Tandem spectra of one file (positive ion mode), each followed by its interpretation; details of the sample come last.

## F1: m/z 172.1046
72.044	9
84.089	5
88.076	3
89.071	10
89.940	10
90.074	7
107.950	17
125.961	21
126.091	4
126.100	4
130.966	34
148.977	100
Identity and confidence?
Ion formula probably C9H15O3+. What was isolated is the M+1 isotope of that ion. RT = 11.1 min

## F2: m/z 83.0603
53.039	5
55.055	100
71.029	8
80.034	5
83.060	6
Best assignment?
C4H7N2+; most likely C4H6N2 as [M+H]+. No structure assigned. RT = 11.1 min

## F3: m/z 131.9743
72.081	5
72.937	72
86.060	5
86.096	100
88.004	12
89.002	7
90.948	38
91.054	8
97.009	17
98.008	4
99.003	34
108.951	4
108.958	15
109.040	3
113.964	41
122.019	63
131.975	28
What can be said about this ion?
Likely iron adduct ion: FeC2H6NO2+. RT = 10.9 min

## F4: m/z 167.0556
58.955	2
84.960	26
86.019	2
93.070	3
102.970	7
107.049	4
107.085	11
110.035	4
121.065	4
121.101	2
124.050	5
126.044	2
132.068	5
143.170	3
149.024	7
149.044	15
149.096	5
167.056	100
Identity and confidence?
Ion formula probably C6H7N4O2+. A better scan would help confirm this. RT = 11.1 min

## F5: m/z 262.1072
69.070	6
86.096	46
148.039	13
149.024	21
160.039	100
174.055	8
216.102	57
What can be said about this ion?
Tentatively 2-[[(1S)-1-carboxy-3-methylbutyl]carbamoyl]benzoic acid, CC(C)CC(NC(=O)c1ccccc1C(=O)O)C(=O)O or a related isomer (C14H17NO5, [M+H-H2O]+). Class: Carboxylic acids and derivatives. RT = 11.1 min.
Ranked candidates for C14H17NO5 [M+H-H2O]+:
41% 2-[[(1S)-1-carboxy-3-methylbutyl]carbamoyl]benzoic acid, CC(C)CC(NC(=O)c1ccccc1C(=O)O)C(=O)O
59% not listed
Peak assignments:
216.102 = C13H14NO2+ (CH2O2 lost)
174.055 = C10H8NO2+ (C4H8O2 lost)
160.039 = C9H6NO2+ (C5H10O2 lost)
149.024 = C8H5O3+ (C6H11NO lost)
148.039 = C8H6NO2+ (C6H10O2 lost)
69.070 = C5H9+ (C9H7NO4 lost)

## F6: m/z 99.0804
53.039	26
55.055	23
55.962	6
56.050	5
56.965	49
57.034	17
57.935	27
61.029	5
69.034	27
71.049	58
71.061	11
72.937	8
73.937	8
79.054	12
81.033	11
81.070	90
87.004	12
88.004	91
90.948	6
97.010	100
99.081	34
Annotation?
C6H11O+; most likely C6H10O as [M+H]+. No structure assigned. RT = 10.9 min

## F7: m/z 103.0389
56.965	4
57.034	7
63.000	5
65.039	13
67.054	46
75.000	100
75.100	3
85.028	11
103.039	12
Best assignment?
C4H7O3+; most likely C4H6O3 as [M+H]+. No structure assigned. Some main peaks are unassigned, so the spectrum may be mixed. RT = 10.9 min

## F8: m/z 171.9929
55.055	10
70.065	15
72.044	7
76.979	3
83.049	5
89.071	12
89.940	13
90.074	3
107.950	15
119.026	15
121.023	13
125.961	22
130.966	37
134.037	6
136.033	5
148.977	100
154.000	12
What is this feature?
Likely iron adduct ion: FeC4H8N2O2+. RT = 10.9 min

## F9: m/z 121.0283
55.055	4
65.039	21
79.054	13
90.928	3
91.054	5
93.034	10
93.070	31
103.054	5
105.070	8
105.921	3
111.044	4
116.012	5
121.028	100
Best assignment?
Ion formula C7H5O2+; adduct and structure open. RT = 11.1 min

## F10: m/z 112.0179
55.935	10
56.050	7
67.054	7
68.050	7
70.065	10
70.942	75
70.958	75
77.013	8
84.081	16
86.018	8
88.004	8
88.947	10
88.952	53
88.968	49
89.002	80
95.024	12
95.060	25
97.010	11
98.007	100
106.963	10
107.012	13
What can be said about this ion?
Reads as inorganic or metal-containing ion. RT = 11.0 min

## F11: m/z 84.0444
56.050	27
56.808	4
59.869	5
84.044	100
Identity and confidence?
C4H6NO+; most likely C4H5NO as [M+H]+. No structure assigned. A better scan would help confirm this. RT = 10.9 min.
Ranked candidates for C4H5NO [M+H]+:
6% 3-methylideneazetidin-2-one, C=C1CNC1=O
3% allyl isocyanate, C=CCN=C=O
3% 3-ethenylaziridin-2-one, C=CC1NC1=O
88% not listed
Peak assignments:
84.044 = C4H6NO+ (precursor)
56.050 = C3H6N+ (CO lost)

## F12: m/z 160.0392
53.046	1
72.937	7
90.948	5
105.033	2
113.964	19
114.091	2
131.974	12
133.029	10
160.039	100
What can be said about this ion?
Mass differences fit HCN to 133.029. Formula: undetermined. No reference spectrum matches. RT = 11.2 min

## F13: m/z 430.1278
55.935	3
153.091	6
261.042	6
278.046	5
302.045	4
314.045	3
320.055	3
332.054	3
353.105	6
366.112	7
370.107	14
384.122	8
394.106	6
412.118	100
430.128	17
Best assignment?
Mass differences fit H2O to 412.118, C2H4O2 to 370.107. Candidate ion formulas, none certain: C25H20NO6+ (87% of fragment height); C17H24N3O8S+ (90% of fragment height). The first would be C25H19NO6 as [M+H]+. Assuming C25H20NO6+: fragment formulas: 412.118 C25H18NO5+, 394.106 C25H16NO4+, 384.122 C24H18NO4+, 370.107 C23H16NO4+, 366.112 C24H16NO3+. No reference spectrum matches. RT = 11.1 min

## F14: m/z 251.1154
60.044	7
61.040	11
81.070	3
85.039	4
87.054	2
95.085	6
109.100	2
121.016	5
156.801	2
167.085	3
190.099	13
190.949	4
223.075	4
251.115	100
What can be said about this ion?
Fragments with one fitting formula: 95.085 C7H11+, 85.039 C3H5N2O+, 81.070 C6H9+, 60.044 C2H6NO+. Formula: undetermined. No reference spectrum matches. RT = 11.2 min

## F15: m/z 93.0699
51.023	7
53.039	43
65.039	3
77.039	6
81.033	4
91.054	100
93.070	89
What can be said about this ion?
Ion formula C7H9+; adduct and structure open. RT = 11.0 min

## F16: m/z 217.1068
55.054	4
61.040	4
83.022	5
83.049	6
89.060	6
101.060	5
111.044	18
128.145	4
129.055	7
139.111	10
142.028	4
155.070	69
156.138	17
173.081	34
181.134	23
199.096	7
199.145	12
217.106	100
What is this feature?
C10H17O5+; most likely C10H16O5 as [M+H]+. No structure assigned. RT = 11.1 min.
Ranked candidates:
30% Lactone G (AA-DEG), O=C1CCCCC(=O)OCCOCCO1 as [M+H]+
17% bis(2-hydroxyethyl) hexanedioate, O=C(CCCCC(=O)OCCO)OCCO as [M+H-H2O]+
53% not listed
Peak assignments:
217.106 = C10H17O5+ (precursor)
199.096 = C10H15O4+ (H2O lost)
173.081 = C8H13O4+ (C2H4O lost)
155.070 = C8H11O3+ (C2H6O2 lost)
139.111 = C9H15O+ (CH2O4 lost)
129.055 = C6H9O3+ (C4H8O2 lost)
111.044 = C6H7O2+ (C4H10O3 lost)
101.060 = C5H9O2+ (C5H8O3 lost)
89.060 = C4H9O2+ (C6H8O3 lost)
83.049 = C5H7O+ (C5H10O4 lost)
55.054 = C4H7+ (C6H10O5 lost)

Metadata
Sample origin: Homo sapiens
Method: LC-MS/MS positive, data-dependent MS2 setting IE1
Material: serum (reference material SRM 909c)
Dataset: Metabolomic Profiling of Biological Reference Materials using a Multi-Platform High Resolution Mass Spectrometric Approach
